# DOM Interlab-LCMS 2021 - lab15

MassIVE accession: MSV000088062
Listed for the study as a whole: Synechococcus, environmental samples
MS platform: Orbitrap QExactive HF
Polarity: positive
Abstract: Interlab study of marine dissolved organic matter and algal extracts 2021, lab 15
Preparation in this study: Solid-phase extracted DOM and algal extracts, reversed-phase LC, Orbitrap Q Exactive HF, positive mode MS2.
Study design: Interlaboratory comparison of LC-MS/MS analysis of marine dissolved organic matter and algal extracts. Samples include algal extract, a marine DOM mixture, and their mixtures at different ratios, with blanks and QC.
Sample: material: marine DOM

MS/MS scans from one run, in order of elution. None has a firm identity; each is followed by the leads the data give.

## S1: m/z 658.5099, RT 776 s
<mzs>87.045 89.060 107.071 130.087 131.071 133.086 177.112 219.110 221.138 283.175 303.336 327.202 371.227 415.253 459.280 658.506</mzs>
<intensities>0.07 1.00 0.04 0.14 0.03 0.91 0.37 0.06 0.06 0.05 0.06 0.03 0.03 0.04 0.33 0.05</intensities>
Ion C33H72NO11+, likely [M+NH4]+ of C33H68O11; structure open. Likely class: Organooxygen compounds. Estimated probability 0.76.
Chance of each structure for C33H68O11 [M+NH4]+: C13-Alcohol-10-ethoxylate, CCCCCCCCCCCCCOCCOCCOCCOCCOCCOCCOCCOCCOCCOCCO 0.23; CCCCCCCCCCCC(C)OCCOCCOCCOCCOCCOCCOCCOCCOCCOCCO 0.20; CC(C)CCCCCCCCCCOCCOCCOCCOCCOCCOCCOCCOCCOCCOCCO 0.05; not listed 0.52

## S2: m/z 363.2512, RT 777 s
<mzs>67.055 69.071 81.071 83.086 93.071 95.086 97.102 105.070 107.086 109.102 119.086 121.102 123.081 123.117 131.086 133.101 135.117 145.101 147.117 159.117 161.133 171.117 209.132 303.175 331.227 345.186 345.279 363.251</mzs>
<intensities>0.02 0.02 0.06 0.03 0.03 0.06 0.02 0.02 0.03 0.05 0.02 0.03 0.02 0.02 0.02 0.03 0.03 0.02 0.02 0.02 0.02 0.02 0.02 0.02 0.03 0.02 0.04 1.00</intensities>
Losses from the precursor: CH4O to 331.227. Ion formula probably C20H36NaO4+. Estimated probability 0.64.

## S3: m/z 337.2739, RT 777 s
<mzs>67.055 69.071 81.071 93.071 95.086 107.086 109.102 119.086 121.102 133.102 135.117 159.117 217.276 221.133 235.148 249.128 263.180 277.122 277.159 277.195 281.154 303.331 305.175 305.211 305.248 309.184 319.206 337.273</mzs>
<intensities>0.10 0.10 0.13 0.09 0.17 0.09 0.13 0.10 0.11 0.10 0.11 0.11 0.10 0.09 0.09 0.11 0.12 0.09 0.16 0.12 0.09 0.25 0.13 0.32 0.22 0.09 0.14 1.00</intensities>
Losses from the precursor: CH4O to 305.248. Fragments with one fitting formula: 135.117 C10H15+, 133.102 C10H13+, 121.102 C9H13+, 109.102 C8H13+, 95.086 C7H11+, 81.071 C6H9+, 69.071 C5H9+, 67.055 C5H7+. No confident formula. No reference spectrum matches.

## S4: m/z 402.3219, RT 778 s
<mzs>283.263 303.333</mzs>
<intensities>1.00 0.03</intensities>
Ion formula probably C22H44NO5+. Estimated probability 0.69.

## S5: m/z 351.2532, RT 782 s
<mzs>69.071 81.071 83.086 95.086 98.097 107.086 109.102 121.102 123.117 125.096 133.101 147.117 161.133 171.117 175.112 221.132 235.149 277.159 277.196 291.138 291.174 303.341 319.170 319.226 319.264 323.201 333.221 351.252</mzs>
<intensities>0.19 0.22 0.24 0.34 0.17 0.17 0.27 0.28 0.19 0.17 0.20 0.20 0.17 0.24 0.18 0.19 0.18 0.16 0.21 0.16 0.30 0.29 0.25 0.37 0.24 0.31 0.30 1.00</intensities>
Composition C21H35O4+; not identified further. Estimated probability 0.96.

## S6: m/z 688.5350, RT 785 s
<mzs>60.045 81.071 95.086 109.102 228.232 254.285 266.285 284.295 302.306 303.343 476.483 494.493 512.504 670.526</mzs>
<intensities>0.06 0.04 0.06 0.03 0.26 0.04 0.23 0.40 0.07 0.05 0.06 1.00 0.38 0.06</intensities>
Losses from the precursor: C6H8O6 to 512.504. Likely alpha-glucuronyl ceramide, CCCCCCCCCCCCCCCC(O)C(COC1OC(C(=O)O)C(O)C(O)C1O)NC(=O)CCCCCCCCCCCCC or a close isomer (C38H73NO9, [M+H]+). Likely class: Sphingolipids. Estimated probability 0.75.
Chance of each structure for C38H73NO9 [M+H]+: alpha-glucuronyl ceramide, CCCCCCCCCCCCCCCC(O)C(COC1OC(C(=O)O)C(O)C(O)C1O)NC(=O)CCCCCCCCCCCCC 0.75; not listed 0.25

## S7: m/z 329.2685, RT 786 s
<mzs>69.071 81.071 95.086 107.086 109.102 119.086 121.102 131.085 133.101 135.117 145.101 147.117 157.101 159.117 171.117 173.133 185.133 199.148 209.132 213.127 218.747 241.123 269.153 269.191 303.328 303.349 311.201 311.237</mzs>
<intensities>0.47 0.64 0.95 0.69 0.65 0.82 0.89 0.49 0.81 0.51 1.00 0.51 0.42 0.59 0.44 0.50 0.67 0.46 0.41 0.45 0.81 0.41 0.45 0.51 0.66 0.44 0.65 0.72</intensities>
Peaks explained: 145.101 C11H13+, 95.086 C7H11+. Ion formula probably C19H37O4+. Estimated probability 0.78.

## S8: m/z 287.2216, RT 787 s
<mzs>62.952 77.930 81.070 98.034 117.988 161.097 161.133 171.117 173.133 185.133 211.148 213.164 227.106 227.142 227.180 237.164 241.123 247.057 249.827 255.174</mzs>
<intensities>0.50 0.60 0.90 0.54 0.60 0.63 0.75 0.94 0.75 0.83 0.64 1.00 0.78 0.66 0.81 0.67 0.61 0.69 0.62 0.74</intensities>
Ion formula probably C16H31O4+.
